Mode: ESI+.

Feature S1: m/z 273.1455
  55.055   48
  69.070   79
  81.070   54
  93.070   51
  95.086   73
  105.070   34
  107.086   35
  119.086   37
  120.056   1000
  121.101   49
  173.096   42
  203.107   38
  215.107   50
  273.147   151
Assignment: Best ion formula, uncertain: C15H22NaO3+. Another ion of the same compound would help confirm this. RT = 388 s.
Peak formulas, by exact mass: 273.147 C15H22NaO3+ precursor; 173.096 C12H13O+ (loss of C3H9NaO2); 95.086 C7H11+ (loss of C8H11NaO3); 93.070 C7H9+ (loss of C8H13NaO3); 81.070 C6H9+ (loss of C9H13NaO3); 69.070 C5H9+; 55.055 C4H7+

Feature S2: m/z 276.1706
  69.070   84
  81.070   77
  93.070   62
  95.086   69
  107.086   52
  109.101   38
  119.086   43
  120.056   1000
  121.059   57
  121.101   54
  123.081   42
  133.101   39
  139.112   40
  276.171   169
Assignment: Best ion formula, uncertain: C15H22N3O2+. RT = 389 s.
Peak formulas, by exact mass: 276.171 C15H22N3O2+ precursor; 123.081 C8H11O+ (loss of C7H11N3O); 120.056 C6H6N3+ (loss of C9H16O2); 119.086 C9H11+ (loss of C6H11N3O2); 107.086 C8H11+ (loss of C7H11N3O2); 95.086 C7H11+ (loss of C8H11N3O2); 93.070 C7H9+ (loss of C8H13N3O2); 81.070 C6H9+ (loss of C9H13N3O2); 69.070 C5H9+

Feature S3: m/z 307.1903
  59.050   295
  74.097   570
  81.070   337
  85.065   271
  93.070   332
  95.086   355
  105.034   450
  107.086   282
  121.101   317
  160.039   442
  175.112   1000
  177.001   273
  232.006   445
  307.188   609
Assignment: Small ions: 107.086 C8H11+, 95.086 C7H11+, 93.070 C7H9+, 85.065 C5H9O+, 81.070 C6H9+, 74.097 C4H12N+. No formula scored well. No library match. RT = 389 s

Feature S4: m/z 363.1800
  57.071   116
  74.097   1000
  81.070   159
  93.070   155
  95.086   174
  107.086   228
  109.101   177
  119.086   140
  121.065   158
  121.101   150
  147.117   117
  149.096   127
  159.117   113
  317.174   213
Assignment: Composition C20H27O6+; not identified further. RT = 390 s.
Peak formulas, by exact mass: 317.174 C19H25O4+ (loss of CH2O2); 149.096 C10H13O+; 121.065 C8H9O+; 119.086 C9H11+; 109.101 C8H13+; 107.086 C8H11+; 95.086 C7H11+; 93.070 C7H9+; 81.070 C6H9+; 57.071 C4H9+

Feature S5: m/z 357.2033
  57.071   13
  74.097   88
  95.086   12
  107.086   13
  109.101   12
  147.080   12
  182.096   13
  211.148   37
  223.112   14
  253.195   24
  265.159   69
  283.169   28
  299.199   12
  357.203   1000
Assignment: Best ion formula, uncertain: C20H30NaO4+. RT = 393 s.
Peak formulas, by exact mass: 357.203 C20H30NaO4+ precursor; 299.199 C18H28NaO2+ (loss of C2H2O2); 283.169 C19H23O2+ (loss of CH7NaO2); 265.159 C19H21O+ (loss of CH9NaO3); 253.195 C19H25+ (loss of CH5NaO4); 211.148 C16H19+ (loss of C4H11NaO4); 147.080 C10H11O+; 109.101 C8H13+; 107.086 C8H11+; 95.086 C7H11+; 57.071 C4H9+

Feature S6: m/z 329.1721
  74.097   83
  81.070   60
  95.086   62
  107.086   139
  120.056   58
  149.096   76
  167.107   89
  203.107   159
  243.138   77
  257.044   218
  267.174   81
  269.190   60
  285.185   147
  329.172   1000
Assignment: Ion C18H26NaO4+, likely [M+Na]+ of C18H26O4; structure open. RT = 393 s.
Peak formulas, by exact mass: 329.172 C18H26NaO4+ precursor; 243.138 C16H19O2+ (loss of C2H7NaO2); 203.107 C13H15O2+ (loss of C5H11NaO2); 167.107 C10H15O2+ (loss of C8H11NaO2); 149.096 C10H13O+ (loss of C8H13NaO3); 107.086 C8H11+; 95.086 C7H11+; 81.070 C6H9+

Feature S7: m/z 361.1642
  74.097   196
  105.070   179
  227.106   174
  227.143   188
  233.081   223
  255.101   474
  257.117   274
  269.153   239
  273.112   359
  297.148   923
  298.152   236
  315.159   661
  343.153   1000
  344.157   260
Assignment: Ion C20H25O6+, likely [M+H]+ of C20H24O6; structure open. RT = 394 s.
Peak formulas, by exact mass: 297.148 C19H21O3+ (loss of CH2O2 + H2O); 273.112 C16H17O4+ (loss of C4H8O2); 269.153 C18H21O2+ (loss of C2H4O4); 257.117 C16H17O3+ (loss of C4H8O3); 255.101 C16H15O3+ (loss of C4H10O3); 233.081 C13H13O4+ (loss of C7H12O2); 227.143 C16H19O+ (loss of C4H6O5); 227.106 C15H15O2+ (loss of C5H10O4); 105.070 C8H9+

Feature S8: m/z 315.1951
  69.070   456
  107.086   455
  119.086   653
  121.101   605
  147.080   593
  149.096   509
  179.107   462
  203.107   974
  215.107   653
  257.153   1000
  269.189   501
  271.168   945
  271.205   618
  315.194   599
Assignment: Small ions: 149.096 C10H13O+, 119.086 C9H11+, 107.086 C8H11+. No formula scored well. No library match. RT = 396 s

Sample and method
Source given for the study: environmental samples
Acquired on: Q Exactive HF
Preparation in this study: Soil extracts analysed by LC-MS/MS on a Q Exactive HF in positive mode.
Setting: forest
Method: positive mode LC-MS/MS, Q Exactive HF
Material: forest soil
Dataset: Tuebingen Forest Soil Meta-Metabolome
